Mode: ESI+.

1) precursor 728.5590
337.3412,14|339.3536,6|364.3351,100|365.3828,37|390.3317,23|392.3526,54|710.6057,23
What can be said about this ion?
Tentative composition C41H79NO7P+. A better scan would help confirm this. Confidence 0.79. It comes off at 1342 s.
Peak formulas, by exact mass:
m/z 392.3526 C25H46NO2+

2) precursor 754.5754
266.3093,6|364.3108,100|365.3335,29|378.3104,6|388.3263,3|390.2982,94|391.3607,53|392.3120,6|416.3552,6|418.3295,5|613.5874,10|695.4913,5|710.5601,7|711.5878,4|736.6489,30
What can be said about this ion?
Tentative composition C43H81NO7P+. It comes off at 1346 s.

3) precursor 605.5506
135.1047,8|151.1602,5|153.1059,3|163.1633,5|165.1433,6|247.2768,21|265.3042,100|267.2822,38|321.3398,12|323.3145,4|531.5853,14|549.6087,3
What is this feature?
Tentative composition C39H73O4+. A better scan would help confirm this. Some main peaks are unassigned, so the spectrum may be mixed. It comes off at 1349 s.

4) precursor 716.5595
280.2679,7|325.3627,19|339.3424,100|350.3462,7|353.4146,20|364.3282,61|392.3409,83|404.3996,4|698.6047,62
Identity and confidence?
Tentative composition C40H79NO7P+. A better scan would help confirm this. Some main peaks are unassigned, so the spectrum may be mixed. It comes off at 1355 s.

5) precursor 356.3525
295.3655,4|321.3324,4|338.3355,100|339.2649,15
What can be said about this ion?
Tentative composition C22H46NO2+. Some main peaks are unassigned, so the spectrum may be mixed. It comes off at 1356 s.

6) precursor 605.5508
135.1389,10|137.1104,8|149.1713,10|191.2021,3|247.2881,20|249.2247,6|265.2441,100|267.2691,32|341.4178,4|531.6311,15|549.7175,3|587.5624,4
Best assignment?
Tentative composition C39H73O4+. Some main peaks are unassigned, so the spectrum may be mixed. It comes off at 1359 s.

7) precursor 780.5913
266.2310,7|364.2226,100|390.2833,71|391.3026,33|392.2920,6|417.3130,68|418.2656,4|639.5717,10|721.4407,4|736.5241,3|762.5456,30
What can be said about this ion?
The ion is C45H83NO7P+. A better scan would help confirm this. It comes off at 1361 s.

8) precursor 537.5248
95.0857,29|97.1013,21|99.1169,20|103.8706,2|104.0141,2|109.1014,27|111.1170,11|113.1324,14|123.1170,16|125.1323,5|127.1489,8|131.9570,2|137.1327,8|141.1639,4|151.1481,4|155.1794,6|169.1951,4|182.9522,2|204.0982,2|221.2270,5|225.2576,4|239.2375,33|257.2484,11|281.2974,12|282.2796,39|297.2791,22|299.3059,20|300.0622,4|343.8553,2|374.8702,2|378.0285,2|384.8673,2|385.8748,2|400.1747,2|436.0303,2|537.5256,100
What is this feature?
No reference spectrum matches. No confident formula. Low-mass fragments fit 169.1951 C12H25+, 155.1794 C11H23+, 151.1481 C11H19+, 141.1639 C10H21+, 137.1327 C10H17+, 127.1489 C9H19+, 125.1323 C9H17+, 123.1170 C9H15+, 113.1324 C8H17+, 111.1170 C8H15+, 109.1014 C8H13+, 99.1169 C7H15+, 97.1013 C7H13+, 95.0857 C7H11+. It comes off at 1361 s.

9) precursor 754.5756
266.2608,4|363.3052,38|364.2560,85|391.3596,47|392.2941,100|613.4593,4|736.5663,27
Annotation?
Tentative composition C43H81NO7P+. Likely class: Glycerophospholipids. Confidence 0.87. It comes off at 1362 s.
Peak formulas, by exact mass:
m/z 363.3052 C27H39+
m/z 736.5663 C43H79NO6P+ loss of H2O

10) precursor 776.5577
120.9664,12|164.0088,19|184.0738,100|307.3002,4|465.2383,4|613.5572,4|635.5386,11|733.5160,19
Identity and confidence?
Tentative composition C43H80NNaO7P+. This ion alone may not settle the call. Confidence 0.84. It comes off at 1363 s.
Peak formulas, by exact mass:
m/z 164.0088 C2H8NNaO4P+
m/z 733.5160 C41H75NaO7P+ loss of C2H5N

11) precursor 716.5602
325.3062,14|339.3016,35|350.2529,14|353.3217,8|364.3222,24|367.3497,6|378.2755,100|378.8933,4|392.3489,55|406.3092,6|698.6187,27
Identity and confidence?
The ion is C40H79NO7P+. A better scan would help confirm this. It comes off at 1365 s.

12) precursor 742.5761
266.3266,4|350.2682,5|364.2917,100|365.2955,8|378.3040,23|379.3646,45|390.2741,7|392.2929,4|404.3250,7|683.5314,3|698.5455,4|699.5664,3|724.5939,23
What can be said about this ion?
Tentative composition C42H81NO7P+. It comes off at 1366 s.

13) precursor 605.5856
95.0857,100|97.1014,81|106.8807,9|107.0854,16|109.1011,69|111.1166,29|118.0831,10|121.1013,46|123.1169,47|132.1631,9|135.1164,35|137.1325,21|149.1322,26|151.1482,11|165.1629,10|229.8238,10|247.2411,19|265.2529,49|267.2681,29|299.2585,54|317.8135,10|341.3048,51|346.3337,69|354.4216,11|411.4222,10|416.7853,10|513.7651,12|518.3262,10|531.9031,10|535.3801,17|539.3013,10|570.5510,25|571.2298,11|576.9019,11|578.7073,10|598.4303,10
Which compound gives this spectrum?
Reads as inorganic or metal-containing ion. A better scan would help confirm this. Confidence 0.78. It comes off at 1368 s.

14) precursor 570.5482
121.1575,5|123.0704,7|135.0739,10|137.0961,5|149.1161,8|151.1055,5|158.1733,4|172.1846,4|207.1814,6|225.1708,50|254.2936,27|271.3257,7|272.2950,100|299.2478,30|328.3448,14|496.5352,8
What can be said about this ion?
Tentative composition C35H72NO4+. A better scan would help confirm this. It comes off at 1369 s.

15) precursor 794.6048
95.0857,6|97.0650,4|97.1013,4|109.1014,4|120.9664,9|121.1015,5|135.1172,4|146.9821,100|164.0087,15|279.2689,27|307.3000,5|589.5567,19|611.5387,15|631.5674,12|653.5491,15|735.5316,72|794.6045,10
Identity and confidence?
A weak lead: PC O-36:2, C44H86NO7P, [M+Na]+. Confidence 0.64. It comes off at 1369 s.
Peak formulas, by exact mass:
m/z 95.0857 C7H11+
m/z 109.1014 C8H13+
m/z 121.1015 C9H13+
m/z 135.1172 C10H15+
m/z 146.9821 C2H5NaO4P+
m/z 164.0087 C2H8NNaO4P+
m/z 279.2689 C19H35O+
m/z 307.3000 C21H39O+
m/z 589.5567 C39H73O3+
m/z 631.5674 C41H75O4+ loss of C3H11NNaO3P
m/z 735.5316 C41H77NaO7P+ loss of C3H9N
m/z 794.6045 C44H86NNaO7P+ precursor

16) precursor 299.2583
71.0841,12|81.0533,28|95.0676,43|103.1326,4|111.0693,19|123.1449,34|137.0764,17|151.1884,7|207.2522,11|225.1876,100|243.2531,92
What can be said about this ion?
The ion is C18H35O3+. A better scan would help confirm this. Some main peaks are unassigned, so the spectrum may be mixed. It comes off at 1372 s.

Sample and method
Species: Homo sapiens
Acquired on: LTQ Orbitrap Velos
Run details: time: 48 h; material: cells; strain: HEK293T
Title: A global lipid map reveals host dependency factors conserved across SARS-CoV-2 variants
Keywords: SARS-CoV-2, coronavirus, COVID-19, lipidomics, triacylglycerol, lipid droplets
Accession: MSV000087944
